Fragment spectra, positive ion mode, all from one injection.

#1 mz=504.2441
110.0730 = 19
120.0808 = 22 (C8H10N+)
124.0749 = 14 (C7H10NO+)
129.1004 = 14
130.0630 = 19
132.0798 = 19 (C9H10N+)
136.0775 = 15
137.0238 = 14 (C7H5O3+)
137.0613 = 15
143.1172 = 100 (C7H15N2O+)
144.1194 = 14
146.0628 = 20
171.1125 = 36 (C8H15N2O2+)
172.1148 = 29
173.1289 = 18 (C8H17N2O2+)
180.0991 = 47
182.0809 = 15 (C9H12NO3+)
183.1133 = 19 (C9H15N2O2+)
188.0685 = 63
201.1209 = 15
205.0954 = 30
206.0999 = 15
215.0721 = 14 (C16H9N+•)
215.1342 = 16
217.1351 = 26
229.1532 = 34 (C11H21N2O3+)
230.1136 = 21 (C9H16N3O4+)
232.0958 = 15 (C13H14NO3+)
242.1201 = 15
249.1552 = 18 (C9H21N4O4+)
263.1003 = 18
270.1224 = 21 (C15H16N3O2+)
302.1545 = 17 (C21H20NO+)
316.1278 = 50 (C16H18N3O4+)
345.1417 = 26
381.1833 = 19
Assignment: Ion formula probably C24H34N5O7+. (p = 0.53). It comes off at 260 s.

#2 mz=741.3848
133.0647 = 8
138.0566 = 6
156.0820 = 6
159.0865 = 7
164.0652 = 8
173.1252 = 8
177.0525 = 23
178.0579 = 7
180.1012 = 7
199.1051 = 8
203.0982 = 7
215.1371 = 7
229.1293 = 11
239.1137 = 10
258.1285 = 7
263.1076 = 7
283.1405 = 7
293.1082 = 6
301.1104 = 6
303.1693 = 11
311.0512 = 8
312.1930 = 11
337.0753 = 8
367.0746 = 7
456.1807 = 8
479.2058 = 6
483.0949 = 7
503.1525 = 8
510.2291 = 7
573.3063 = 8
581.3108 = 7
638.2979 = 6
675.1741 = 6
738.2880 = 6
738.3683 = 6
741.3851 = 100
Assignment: Ion formula probably C32H62NaO17+. Another ion of the same compound would help confirm this. It comes off at 258 s.

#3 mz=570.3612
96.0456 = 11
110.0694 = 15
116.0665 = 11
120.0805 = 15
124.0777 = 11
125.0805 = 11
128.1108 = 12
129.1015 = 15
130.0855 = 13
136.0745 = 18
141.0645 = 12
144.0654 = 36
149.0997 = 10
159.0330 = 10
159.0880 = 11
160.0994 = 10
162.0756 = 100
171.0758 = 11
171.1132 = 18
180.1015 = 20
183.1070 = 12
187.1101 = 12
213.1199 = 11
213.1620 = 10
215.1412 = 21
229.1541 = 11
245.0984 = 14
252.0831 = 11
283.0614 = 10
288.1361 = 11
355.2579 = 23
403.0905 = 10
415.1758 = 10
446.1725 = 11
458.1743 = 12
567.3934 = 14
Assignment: Fragments with one fitting formula: 144.0654 C6H10NO3+, 120.0805 C8H10N+. It comes off at 263 s.

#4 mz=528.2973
128.0717 = 25
130.0613 = 16
132.0777 = 15
136.0766 = 11
137.0620 = 11 (C5H13O2S+)
148.1083 = 12
149.0767 = 11
151.0393 = 10 (C8H7O3+)
166.0881 = 18 (C6H16NO2S+)
180.0994 = 34
181.1046 = 10
182.0796 = 17 (C9H12NO3+)
186.1310 = 10 (C10H20NS+)
198.0854 = 10
199.0938 = 9
201.1223 = 25
203.0863 = 9 (C16H11+)
205.0961 = 11
223.1075 = 10
230.1166 = 10 (C14H16NO2+)
273.1418 = 11
299.1750 = 9
302.1501 = 12
345.1498 = 11
353.1747 = 11 (C19H29O4S+)
381.0979 = 10
403.1704 = 9
412.3192 = 94
413.3226 = 30
414.3336 = 11
430.3307 = 49 (C27H44NO3+ loss of H2O4S)
431.3308 = 22
508.2794 = 11
510.2853 = 100 (C27H44NO6S+ loss of H2O)
511.2882 = 32
512.2881 = 14
Assignment: Ion formula probably C27H46NO7S+. (p = 0.80). It comes off at 275 s.

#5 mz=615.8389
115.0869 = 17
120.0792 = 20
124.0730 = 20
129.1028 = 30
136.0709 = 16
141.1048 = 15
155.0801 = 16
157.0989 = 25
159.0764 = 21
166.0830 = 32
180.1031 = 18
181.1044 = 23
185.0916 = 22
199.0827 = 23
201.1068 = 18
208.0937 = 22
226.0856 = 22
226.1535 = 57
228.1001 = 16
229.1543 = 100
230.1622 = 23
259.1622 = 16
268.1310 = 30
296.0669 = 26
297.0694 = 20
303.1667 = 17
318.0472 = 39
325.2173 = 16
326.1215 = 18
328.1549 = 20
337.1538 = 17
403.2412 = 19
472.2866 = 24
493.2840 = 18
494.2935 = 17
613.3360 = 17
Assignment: Fragments with one fitting formula: 129.1028 C6H13N2O+, 115.0869 C5H11N2O+. It comes off at 267 s.

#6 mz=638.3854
120.0802 = 8 (C8H10N+)
154.0911 = 8
156.0083 = 6
159.0917 = 52 (C10H11N2+)
160.0930 = 11
170.0580 = 9
175.0828 = 6 (C5H11N4O3+)
180.1034 = 18
183.1489 = 23 (C10H19N2O+)
186.1218 = 46
187.1066 = 6 (C8H15N2O3+)
197.1243 = 9 (C5H17N4O4+)
209.0821 = 6 (C12H9N4+)
211.1424 = 17
214.1172 = 28 (C9H16N3O3+)
215.1382 = 100 (C10H19N2O3+)
216.1409 = 15
221.1269 = 17 (C12H17N2O2+)
229.1542 = 13 (C11H21N2O3+)
249.1236 = 7 (C13H17N2O3+)
277.1190 = 7
297.1585 = 6 (C18H21N2O2+)
299.1761 = 6 (C18H23N2O2+)
303.1775 = 7
311.1708 = 13
328.2164 = 6 (C11H30N5O6+)
337.1455 = 6
338.1259 = 6
362.1359 = 7
364.1902 = 7 (C12H26N7O6+)
374.1357 = 9
391.1608 = 12 (C18H23N4O6+)
420.1517 = 6
424.2520 = 7
425.2744 = 18 (C21H37N4O5+)
426.2744 = 7 (C25H36N3O3+)
Assignment: Likely formula C30H51N7O8 ([M+H]+, ion C30H52N7O8+). Class: Polypeptides. This scan alone may not settle the call. (p = 0.86). It comes off at 259 s.

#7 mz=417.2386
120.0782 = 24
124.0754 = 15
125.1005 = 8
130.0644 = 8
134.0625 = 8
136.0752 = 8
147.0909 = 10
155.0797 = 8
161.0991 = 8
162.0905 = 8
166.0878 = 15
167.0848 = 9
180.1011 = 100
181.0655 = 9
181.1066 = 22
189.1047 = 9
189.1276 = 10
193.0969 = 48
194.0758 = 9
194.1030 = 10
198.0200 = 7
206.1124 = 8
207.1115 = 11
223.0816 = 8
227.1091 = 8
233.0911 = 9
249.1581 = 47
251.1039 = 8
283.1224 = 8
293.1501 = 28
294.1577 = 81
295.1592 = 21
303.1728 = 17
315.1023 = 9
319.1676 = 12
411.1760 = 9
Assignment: Fragments with one fitting formula: 147.0909 C9H11N2+, 130.0644 C9H8N+. It comes off at 277 s.

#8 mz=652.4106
110.0728 = 6
120.0813 = 6
126.0583 = 6
131.0712 = 10
133.0858 = 100 (C6H13O3+ (*CCOCCOCCO))
134.0893 = 16
135.0994 = 7
138.0542 = 8
155.0780 = 7
164.0691 = 6 (C9H10NO2+)
165.0523 = 6
175.0951 = 10 (C8H15O4+)
177.1113 = 67 (C8H17O4+ (*CCOCCOCCOCCO))
178.1132 = 12
185.1606 = 6
187.1072 = 13
188.1110 = 7
200.1386 = 6
201.1261 = 9 (C14H17O+)
213.1603 = 7
215.1373 = 13
219.1167 = 8 (C17H15+)
221.1366 = 15 (C10H21O5+ (*CCOCCOCCOCCOCCO))
227.1759 = 6
246.1129 = 7 (C14H16NO3+)
265.1645 = 9 (C12H25O6+ (*CCOCCOCCOCCOCCOCCO))
266.1638 = 6
316.1483 = 9
353.1606 = 6
421.2066 = 7
441.2692 = 6
459.2719 = 8
485.3010 = 6
635.3831 = 31 (C28H59O15+ loss of NH3)
636.3861 = 13
652.4120 = 17 (C28H62NO15+ (precursor))
Assignment: Likely HO-PEG14-OH, OCCOCCOCCOCCOCCOCCOCCOCCOCCOCCOCCOCCOCCOCCO (C28H58O15, [M+NH4]+). Class: Organooxygen compounds. (p = 0.85). It comes off at 251 s.
Chance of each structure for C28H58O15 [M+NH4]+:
HO-PEG14-OH, OCCOCCOCCOCCOCCOCCOCCOCCOCCOCCOCCOCCOCCOCCO: 85%
none of these: 15%

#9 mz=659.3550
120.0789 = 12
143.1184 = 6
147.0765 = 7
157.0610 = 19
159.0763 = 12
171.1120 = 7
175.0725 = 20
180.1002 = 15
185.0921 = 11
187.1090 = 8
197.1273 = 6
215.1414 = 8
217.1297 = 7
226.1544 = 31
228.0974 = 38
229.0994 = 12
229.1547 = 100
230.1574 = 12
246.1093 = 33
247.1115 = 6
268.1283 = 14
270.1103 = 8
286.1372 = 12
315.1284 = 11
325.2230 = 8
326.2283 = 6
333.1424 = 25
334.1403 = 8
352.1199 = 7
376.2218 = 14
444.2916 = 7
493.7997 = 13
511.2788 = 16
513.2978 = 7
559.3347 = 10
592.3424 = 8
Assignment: Fragments with one fitting formula: 143.1184 C7H15N2O+. It comes off at 265 s.

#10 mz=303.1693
106.0648 = 2
107.0722 = 2
110.0983 = 2
120.0812 = 13 (C8H10N+)
121.0871 = 8
124.0755 = 22 (C7H10NO+)
125.0785 = 3
134.0956 = 4
136.0747 = 3
136.1099 = 3
138.0909 = 14 (C8H12NO+)
139.0915 = 3
146.0956 = 8 (C10H12N+)
152.0627 = 11 (C12H8+•)
153.0685 = 24 (C12H9+)
154.0722 = 4
162.0909 = 5 (C10H12NO+)
170.0706 = 3
180.0599 = 6
180.1011 = 100 (C10H14NO2+)
181.0638 = 25
181.1030 = 13
182.0687 = 7
192.1013 = 7 (C11H14NO2+)
198.0668 = 5
213.0902 = 81 (C14H13O2+ loss of C3H10N2O)
214.0937 = 16
Assignment: Likely formula C17H22N2O3 ([M+H]+, ion C17H23N2O3+). This scan alone may not settle the call. (p = 0.78). It comes off at 258 s.

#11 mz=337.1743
96.0806 = 4
106.0688 = 3
124.0767 = 13
126.0928 = 7
130.0704 = 3
134.0933 = 6
136.0753 = 42 (C8H10NO+)
137.0438 = 7 (C4H9O5+)
137.0795 = 8
138.0557 = 4
143.0723 = 4
147.0708 = 3
148.1121 = 7 (C10H14N+)
150.0533 = 5
152.0693 = 5 (C8H10NO2+)
161.0910 = 3
162.8177 = 3
164.0699 = 100 (C9H10NO2+)
165.0737 = 13
180.0667 = 6
182.0796 = 12 (C9H12NO3+)
183.0891 = 4
185.0794 = 3
185.1088 = 4
191.1149 = 4
192.0985 = 4
199.1125 = 4
200.1152 = 4
201.1241 = 4
223.1721 = 3
227.0431 = 3
245.1202 = 4
247.0628 = 4
261.0590 = 4
266.0510 = 4
275.1031 = 3
Assignment: Ion formula probably C17H25N2O5+. (p = 0.54). It comes off at 256 s.

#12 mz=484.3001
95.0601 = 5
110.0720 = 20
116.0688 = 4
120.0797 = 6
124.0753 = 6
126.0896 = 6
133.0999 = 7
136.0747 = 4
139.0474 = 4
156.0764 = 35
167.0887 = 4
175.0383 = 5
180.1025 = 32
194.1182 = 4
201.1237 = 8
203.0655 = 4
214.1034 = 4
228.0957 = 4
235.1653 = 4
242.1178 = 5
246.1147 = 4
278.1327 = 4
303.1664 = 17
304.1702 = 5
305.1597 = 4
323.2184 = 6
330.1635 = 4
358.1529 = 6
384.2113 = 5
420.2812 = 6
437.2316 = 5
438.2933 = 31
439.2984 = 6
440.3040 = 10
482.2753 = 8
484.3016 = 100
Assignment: Mass differences fit CH2O2 to 438.2933, CH2O2 + H2O to 420.2812. Fragments with one fitting formula: 95.0601 C5H7N2+. It comes off at 283 s.

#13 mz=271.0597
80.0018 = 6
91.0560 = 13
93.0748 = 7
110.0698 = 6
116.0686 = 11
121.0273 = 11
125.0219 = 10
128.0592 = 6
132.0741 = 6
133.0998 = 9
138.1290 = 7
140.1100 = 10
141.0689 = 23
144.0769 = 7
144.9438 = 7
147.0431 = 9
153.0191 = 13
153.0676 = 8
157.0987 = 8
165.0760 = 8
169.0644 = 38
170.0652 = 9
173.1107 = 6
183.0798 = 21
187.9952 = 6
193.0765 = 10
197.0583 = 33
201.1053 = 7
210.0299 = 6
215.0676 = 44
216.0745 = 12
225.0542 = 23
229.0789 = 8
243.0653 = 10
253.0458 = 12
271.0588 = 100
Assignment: The ion is C15H11O5+. It comes off at 276 s.

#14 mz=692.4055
111.0424 = 18
121.0848 = 21 (C5H13O3+)
123.0429 = 19 (C7H7O2+)
129.0567 = 20
133.0853 = 100 (C6H13O3+)
138.0519 = 19
155.0690 = 19 (C8H11O3+)
177.1108 = 54 (C8H17O4+)
180.1024 = 17 (C10H14NO2+)
181.0968 = 18
182.0860 = 23
195.1213 = 17 (C8H19O5+)
199.1016 = 32
200.1416 = 17 (C14H18N+)
222.0777 = 19
226.1216 = 19 (C15H16NO+)
239.1519 = 20 (C13H21NO3+•)
243.1205 = 19 (C12H19O5+)
260.1318 = 17
267.1176 = 18 (C21H15+)
268.1693 = 20 (C18H22NO+)
288.1599 = 19 (C17H22NO3+)
295.1287 = 19
328.0902 = 21
329.1512 = 26 (C23H21O2+)
351.2014 = 20 (C16H31O8+)
385.1832 = 17
393.1384 = 18
408.1681 = 17 (C13H30NO13+)
432.2327 = 21
438.2456 = 21
488.2350 = 20 (C19H38NO13+)
675.3795 = 45 (C30H59O16+ loss of NH3)
676.3698 = 18 (C29H58NO16+ loss of CH4)
677.3769 = 17
692.4009 = 23 (C30H62NO16+ (precursor))
Assignment: Ion formula probably C30H62NO16+. Another ion of the same compound would help confirm this. (p = 0.83). It comes off at 250 s.

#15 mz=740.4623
107.0482 = 13 (C7H7O+)
120.0766 = 20
130.0848 = 17
133.0850 = 100 (C6H13O3+)
145.0466 = 13
166.0920 = 22
171.1127 = 16
175.0934 = 23
177.0528 = 26 (C10H9O3+)
177.1125 = 58 (C8H17O4+)
180.1010 = 51 (C10H14NO2+)
187.1022 = 16
187.1473 = 22 (C14H19+)
208.0990 = 21
219.1218 = 18 (C10H19O5+)
228.0994 = 18 (C11H16O5+•)
229.1584 = 21 (C16H21O+)
247.1285 = 15
260.0996 = 20
295.1081 = 13
303.1695 = 22
305.1006 = 14 (C16H17O6+)
313.0751 = 16 (C10H17O11+)
319.1643 = 20
325.1826 = 16 (C14H29O8+)
348.1378 = 16
353.2160 = 15 (C16H33O8+)
416.1994 = 18
436.1811 = 16
452.1089 = 15
522.1352 = 15
540.2210 = 14
622.0360 = 14
723.4401 = 20 (C32H67O17+ loss of NH3)
724.4299 = 20 (C31H66NO17+ loss of CH4)
738.3130 = 15
Assignment: Ion formula probably C32H70NO17+. (p = 0.74). It comes off at 264 s.

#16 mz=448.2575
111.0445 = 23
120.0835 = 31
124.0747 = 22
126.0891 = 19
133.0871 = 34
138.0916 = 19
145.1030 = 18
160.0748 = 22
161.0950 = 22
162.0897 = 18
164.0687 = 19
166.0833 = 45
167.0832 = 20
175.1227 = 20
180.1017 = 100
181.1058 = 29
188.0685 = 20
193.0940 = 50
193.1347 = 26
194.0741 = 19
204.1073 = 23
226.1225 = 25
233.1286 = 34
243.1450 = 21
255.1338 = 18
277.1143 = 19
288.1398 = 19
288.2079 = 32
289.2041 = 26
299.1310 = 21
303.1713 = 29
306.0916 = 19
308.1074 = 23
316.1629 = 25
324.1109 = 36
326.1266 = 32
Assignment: Fragments with one fitting formula: 138.0916 C8H12NO+, 111.0445 C6H7O2+. It comes off at 279 s.

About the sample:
Organisms in the study include: Homo sapiens, Rattus norvegicus
Acquired on: maXis
Preparation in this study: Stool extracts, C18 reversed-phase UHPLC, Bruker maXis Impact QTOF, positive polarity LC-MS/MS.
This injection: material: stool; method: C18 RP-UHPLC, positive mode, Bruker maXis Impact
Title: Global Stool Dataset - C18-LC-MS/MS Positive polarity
